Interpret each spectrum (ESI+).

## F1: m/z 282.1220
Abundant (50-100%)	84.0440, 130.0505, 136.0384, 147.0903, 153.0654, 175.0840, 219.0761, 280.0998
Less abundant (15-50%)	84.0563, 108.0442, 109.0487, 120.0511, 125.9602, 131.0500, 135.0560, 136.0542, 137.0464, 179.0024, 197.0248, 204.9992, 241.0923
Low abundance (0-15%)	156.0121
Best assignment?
No annotation. RT 1.9 min.

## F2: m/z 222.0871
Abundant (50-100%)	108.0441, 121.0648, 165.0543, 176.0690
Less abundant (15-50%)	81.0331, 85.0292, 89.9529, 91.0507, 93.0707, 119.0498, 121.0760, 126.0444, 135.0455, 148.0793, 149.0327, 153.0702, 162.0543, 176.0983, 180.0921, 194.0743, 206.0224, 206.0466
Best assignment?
Small ions: 93.0707 C7H9+, 85.0292 C4H5O2+. RT 2.7 min.

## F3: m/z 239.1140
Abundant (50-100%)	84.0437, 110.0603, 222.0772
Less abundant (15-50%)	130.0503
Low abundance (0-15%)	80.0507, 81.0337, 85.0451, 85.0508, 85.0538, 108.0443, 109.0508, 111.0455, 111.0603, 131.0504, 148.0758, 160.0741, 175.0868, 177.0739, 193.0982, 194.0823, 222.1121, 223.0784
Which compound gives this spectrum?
Ranked ion formulas (unconfirmed): C10H15N4O3+ (score 0.27, explains 86%). RT 2.7 min.

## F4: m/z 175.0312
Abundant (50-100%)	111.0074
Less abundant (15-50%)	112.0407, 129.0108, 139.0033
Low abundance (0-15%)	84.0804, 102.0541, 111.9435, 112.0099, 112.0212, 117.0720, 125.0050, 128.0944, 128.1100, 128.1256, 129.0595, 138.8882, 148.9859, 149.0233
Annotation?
Small ions: 112.0407 C5H6NO2+. RT 1.6 min.

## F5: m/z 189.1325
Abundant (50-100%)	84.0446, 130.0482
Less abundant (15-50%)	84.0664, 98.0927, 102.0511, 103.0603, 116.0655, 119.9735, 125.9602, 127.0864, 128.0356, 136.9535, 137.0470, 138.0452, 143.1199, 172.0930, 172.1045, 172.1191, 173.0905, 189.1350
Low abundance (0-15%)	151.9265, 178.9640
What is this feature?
Losses from the precursor: NH3 to 172.1045. RT 2.6 min.

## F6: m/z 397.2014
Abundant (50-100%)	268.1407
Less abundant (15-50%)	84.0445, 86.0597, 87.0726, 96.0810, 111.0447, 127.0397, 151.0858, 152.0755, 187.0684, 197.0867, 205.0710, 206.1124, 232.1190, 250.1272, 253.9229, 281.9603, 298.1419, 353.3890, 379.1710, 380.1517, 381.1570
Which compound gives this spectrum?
Small ions: 86.0597 C4H8NO+. RT 1.6 min.

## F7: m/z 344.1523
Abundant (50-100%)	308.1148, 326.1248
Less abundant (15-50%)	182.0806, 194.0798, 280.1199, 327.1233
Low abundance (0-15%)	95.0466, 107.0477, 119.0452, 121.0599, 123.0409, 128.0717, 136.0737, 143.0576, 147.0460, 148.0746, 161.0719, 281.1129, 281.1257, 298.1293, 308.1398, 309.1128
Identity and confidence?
Ion formula probably C19H22NO5+. Much of the strong signal is not assigned to this ion. RT 2.6 min.

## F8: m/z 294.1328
Abundant (50-100%)	84.0443 [C4H6NO+]
Less abundant (15-50%)	111.0433 [C6H7O2+ (C9H13NO3 lost)], 129.0553 [C6H9O3+ (C9H11NO2 lost)], 130.0496 [C5H8NO3+ (C10H12O2 lost)], 173.0623, 258.1074
Low abundance (0-15%)	81.0331 [C5H5O+], 85.0659 [C5H9O+], 112.0504, 117.0621, 121.0742, 126.0582, 164.0775, 172.0628, 183.1018 [C10H15O3+ (C5H5NO2 lost)], 195.0244, 208.0179, 215.0375, 232.9781, 234.1081, 252.9335, 257.0769
Identity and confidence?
Ion formula probably C15H20NO5+. This scan alone may not settle the call. RT 1.8 min.

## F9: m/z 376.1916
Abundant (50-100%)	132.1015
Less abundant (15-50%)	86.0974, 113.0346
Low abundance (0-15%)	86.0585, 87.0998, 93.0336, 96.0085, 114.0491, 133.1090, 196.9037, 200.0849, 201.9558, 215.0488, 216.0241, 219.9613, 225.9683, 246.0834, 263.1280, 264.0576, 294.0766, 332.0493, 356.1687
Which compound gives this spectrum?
Small ions: 86.0974 C5H12N+, 86.0585 C4H8NO+. RT 2.5 min.

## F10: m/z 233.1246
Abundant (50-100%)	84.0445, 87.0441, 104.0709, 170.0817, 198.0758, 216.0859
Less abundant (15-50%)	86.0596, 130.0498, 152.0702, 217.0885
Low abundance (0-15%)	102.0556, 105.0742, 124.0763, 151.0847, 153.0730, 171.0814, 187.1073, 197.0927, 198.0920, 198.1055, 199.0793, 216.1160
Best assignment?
Small ions: 104.0709 C4H10NO2+, 87.0441 C4H7O2+, 86.0596 C4H8NO+. RT 1.5 min.

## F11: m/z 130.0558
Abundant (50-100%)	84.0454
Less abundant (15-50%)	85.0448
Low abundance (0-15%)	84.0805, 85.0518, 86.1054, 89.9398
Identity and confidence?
Small ions: 84.0805 C5H10N+. RT 2.7 min.

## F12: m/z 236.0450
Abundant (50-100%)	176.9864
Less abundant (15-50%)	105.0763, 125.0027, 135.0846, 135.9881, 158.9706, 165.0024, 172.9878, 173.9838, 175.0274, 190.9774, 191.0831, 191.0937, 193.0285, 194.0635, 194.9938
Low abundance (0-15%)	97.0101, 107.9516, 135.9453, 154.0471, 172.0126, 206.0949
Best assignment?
Unknown. RT 2.1 min.

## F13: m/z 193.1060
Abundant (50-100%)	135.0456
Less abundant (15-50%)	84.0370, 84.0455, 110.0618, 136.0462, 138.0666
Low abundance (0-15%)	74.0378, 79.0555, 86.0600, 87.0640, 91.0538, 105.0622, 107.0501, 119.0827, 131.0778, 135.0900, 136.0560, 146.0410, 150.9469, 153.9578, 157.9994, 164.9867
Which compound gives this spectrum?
Small ions: 110.0618 C6H8NO+, 86.0600 C4H8NO+, 84.0455 C4H6NO+, 79.0555 C6H7+. RT 2.8 min.

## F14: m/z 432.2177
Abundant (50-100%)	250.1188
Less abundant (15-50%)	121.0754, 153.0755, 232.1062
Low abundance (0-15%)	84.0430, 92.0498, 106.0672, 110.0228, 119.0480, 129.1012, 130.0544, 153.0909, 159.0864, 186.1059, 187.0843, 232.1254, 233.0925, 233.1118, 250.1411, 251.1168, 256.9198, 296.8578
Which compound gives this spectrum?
Ranked ion formulas (unconfirmed): C22H30N3O6+ (score 0.22, explains 89%). RT 1.7 min.

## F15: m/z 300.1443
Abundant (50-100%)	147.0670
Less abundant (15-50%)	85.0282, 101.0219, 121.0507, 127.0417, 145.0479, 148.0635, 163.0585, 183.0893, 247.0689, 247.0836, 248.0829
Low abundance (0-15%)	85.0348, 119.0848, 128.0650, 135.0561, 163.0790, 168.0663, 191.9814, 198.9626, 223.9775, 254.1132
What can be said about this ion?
Ranked ion formulas (unconfirmed): C14H22NO6+ (score 0.13, explains 66%). RT 2.0 min.
